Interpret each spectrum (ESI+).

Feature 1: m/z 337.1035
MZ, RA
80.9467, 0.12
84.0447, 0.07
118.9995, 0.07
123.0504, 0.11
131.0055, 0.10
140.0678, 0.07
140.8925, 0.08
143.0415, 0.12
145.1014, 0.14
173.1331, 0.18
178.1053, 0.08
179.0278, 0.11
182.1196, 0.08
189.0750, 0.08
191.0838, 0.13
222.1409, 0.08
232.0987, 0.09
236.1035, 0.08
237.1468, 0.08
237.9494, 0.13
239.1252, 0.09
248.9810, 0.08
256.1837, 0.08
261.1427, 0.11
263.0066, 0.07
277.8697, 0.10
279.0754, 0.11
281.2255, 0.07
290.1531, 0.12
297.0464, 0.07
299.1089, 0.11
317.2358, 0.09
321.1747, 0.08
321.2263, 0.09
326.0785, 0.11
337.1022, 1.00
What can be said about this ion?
Losses from the precursor: H3PO4 to 239.1252. Small ions: 145.1014 C11H13+, 84.0447 C4H6NO+. Possible markers: 84.0447 (glutamate or glutamine fragment). No confident formula. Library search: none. Observed at 5.5 min.

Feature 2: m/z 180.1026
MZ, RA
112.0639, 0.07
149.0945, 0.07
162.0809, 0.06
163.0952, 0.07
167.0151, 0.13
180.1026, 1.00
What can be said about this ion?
Best ion formula, uncertain: C10H14NO2+. Observed at 5.5 min.

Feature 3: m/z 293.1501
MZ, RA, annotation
117.0712, 0.07, 
122.0596, 0.07, C7H8NO+
124.0644, 0.06, 
130.0553, 0.07, 
133.0904, 0.13, 
134.0603, 0.42, C8H8NO+
134.0970, 0.07, C9H12N+
148.0679, 0.08, 
148.1109, 0.11, 
160.1162, 0.09, 
161.0864, 0.08, 
163.0567, 0.06, 
163.0867, 0.07, C9H11N2O+
175.0855, 0.11, 
176.0792, 0.07, 
176.1084, 0.25, C11H14NO+
179.0801, 0.29, 
181.0961, 0.11, 
191.0303, 0.07, 
192.0877, 0.09, 
219.1502, 0.14, C13H19N2O+ (C2H2O3 lost)
220.1420, 0.05, 
230.1414, 0.08, 
237.0889, 0.06, C11H13N2O4+ (C4H8 lost)
247.1436, 1.00, C14H19N2O2+ (CH2O2 lost)
248.1524, 0.27, C14H20N2O2+•
255.2144, 0.07, 
256.1682, 0.06, 
258.1397, 0.12, 
259.9790, 0.11, 
267.0906, 0.06, 
273.2238, 0.08, 
275.1415, 0.39, 
276.1388, 0.10, 
291.1643, 0.11, 
293.1522, 0.45, C15H21N2O4+ precursor
Best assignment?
C15H21N2O4+; most likely C15H20N2O4 as [M+H]+. No structure assigned. Observed at 5.5 min.

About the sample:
Sample origin: Mus musculus
MS platform: maXis
Treatment: poly I:C, no Streptococcus
Material: liver
Data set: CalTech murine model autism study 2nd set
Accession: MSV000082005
